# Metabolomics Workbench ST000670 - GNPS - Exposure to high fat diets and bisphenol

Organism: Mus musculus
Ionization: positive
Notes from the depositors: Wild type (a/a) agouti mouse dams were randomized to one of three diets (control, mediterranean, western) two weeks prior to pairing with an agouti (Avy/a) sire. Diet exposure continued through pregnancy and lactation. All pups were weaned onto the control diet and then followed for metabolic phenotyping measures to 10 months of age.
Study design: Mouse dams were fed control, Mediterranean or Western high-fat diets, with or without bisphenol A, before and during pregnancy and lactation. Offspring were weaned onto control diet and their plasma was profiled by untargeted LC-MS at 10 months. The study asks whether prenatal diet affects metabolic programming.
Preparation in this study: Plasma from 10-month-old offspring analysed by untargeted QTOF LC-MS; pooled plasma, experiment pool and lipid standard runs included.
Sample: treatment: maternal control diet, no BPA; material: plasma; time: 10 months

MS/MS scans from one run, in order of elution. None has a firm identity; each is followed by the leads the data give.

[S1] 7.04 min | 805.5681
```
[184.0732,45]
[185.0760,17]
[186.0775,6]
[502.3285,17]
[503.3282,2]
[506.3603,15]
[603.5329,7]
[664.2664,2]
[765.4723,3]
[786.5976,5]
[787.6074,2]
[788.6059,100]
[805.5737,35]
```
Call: Tentative composition C42H82N2O10P+.

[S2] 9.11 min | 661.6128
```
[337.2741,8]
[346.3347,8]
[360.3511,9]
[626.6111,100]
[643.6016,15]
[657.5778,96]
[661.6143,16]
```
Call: Tentative composition C43H81O4+. Some main peaks are unassigned, so the spectrum may be mixed.

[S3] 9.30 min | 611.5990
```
[57.0744,3]
[85.1002,3]
[257.2469,4]
[313.2723,93] [C19H37O3+]
[313.2921,19]
[341.3029,13] [C21H41O3+]
[593.5536,3]
[593.5881,100] [C39H77O3+ (H2O lost)]
[593.6141,4]
[611.5906,19] [C39H79O4+ precursor]
[611.6075,16]
```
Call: Tentative composition C39H79O4+. Class: Glycerolipids. (p = 0.82)

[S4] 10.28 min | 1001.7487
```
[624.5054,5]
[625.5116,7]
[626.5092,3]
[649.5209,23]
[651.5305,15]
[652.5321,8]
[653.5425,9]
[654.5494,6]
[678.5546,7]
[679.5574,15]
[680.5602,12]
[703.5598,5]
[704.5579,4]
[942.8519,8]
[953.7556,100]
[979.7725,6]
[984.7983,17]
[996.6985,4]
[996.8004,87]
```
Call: Tentative composition C65H102NaO6+. This ion alone may not settle the call.

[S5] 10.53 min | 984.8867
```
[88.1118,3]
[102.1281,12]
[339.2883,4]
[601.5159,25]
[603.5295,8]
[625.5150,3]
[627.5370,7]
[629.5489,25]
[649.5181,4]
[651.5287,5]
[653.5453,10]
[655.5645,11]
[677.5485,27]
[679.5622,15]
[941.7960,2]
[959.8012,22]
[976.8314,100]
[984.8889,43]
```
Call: Tentative composition C63H118NO6+. Some main peaks are unassigned, so the spectrum may be mixed.

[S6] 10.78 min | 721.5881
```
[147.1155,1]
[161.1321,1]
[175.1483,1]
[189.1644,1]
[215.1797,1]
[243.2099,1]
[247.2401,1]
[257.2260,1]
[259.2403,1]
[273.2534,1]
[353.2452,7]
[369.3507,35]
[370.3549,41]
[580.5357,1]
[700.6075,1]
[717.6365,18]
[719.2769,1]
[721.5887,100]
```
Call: Probably CE 22:5, C49H78O2, as [M+Na]+. (p = 0.76)

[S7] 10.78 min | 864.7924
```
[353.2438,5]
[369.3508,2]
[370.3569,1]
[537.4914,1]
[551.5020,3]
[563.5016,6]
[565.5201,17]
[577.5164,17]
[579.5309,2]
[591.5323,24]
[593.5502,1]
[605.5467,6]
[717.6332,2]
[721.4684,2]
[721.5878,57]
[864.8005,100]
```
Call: Tentative composition C54H104NO6+. The selected precursor is its M+2 isotope peak. (p = 0.60)

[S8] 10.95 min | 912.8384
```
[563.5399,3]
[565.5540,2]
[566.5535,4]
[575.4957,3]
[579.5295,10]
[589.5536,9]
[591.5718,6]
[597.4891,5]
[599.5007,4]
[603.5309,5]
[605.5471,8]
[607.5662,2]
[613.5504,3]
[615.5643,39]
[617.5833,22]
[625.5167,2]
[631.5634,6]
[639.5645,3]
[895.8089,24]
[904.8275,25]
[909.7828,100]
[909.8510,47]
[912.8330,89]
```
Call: Tentative composition C59H110NO5+.

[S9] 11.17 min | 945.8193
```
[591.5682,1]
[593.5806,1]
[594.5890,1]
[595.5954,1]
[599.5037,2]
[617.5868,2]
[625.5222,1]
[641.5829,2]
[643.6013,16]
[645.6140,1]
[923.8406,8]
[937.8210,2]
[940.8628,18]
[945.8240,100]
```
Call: Tentative composition C61H110NaO5+. This ion alone may not settle the call.

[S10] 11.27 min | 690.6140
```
[257.2275,3]
[369.3525,52] [C27H45+]
[478.3888,20]
[565.5554,100] [C40H71N+•]
[690.6177,17] [C47H80NO2+ precursor]
```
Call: Tentative composition C47H80NO2+. Class: Steroids and steroid derivatives. This scan alone may not settle the call. (p = 0.79)

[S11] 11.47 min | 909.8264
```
[575.4991,1]
[579.5249,1]
[589.5240,2]
[589.5551,2]
[591.5712,1]
[603.5461,1]
[605.5823,4] [C38H78NaO3+]
[607.5998,15] [C40H79O3+]
[617.5435,1]
[617.5841,6]
[619.6013,1]
[631.5965,2] [C40H80NaO3+]
[645.6124,1] [C41H82NaO3+]
[887.8393,1]
[904.6912,2]
[904.7413,1]
[904.8669,15]
[906.8998,1]
[909.8204,100] [C58H110NaO5+ precursor]
```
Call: Tentative composition C58H110NaO5+.

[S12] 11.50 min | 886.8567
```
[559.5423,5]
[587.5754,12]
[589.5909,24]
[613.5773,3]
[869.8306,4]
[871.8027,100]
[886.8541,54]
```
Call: Tentative composition C58H112NO4+. This ion alone may not settle the call. Some main peaks are unassigned, so the spectrum may be mixed.

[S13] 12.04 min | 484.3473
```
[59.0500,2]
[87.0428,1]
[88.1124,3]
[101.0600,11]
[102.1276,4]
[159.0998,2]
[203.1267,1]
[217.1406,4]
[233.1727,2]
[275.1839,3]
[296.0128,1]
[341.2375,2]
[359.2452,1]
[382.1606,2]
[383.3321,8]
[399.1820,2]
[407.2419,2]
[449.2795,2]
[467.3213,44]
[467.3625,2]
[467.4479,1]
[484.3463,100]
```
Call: Neutral losses: NH3 to 467.3213. Small ions: 102.1276 C6H16N+, 88.1124 C5H14N+. No formula scored well. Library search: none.

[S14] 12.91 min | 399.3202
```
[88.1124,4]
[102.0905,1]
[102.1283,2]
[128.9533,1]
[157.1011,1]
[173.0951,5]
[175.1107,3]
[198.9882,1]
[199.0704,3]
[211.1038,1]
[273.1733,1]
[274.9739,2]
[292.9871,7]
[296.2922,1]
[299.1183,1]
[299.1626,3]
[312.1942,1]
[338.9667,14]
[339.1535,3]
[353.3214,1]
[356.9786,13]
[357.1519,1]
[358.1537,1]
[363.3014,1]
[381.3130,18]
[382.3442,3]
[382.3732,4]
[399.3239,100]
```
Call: Small ions: 102.1283 C6H16N+, 88.1124 C5H14N+. No formula scored well. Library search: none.

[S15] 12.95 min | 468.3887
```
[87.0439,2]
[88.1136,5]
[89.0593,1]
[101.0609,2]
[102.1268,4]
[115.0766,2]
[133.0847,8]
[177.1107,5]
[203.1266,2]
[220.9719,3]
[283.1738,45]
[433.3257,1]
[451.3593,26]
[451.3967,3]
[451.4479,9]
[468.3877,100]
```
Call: Tentative composition C24H54NO7+. The call may need more than this one scan.
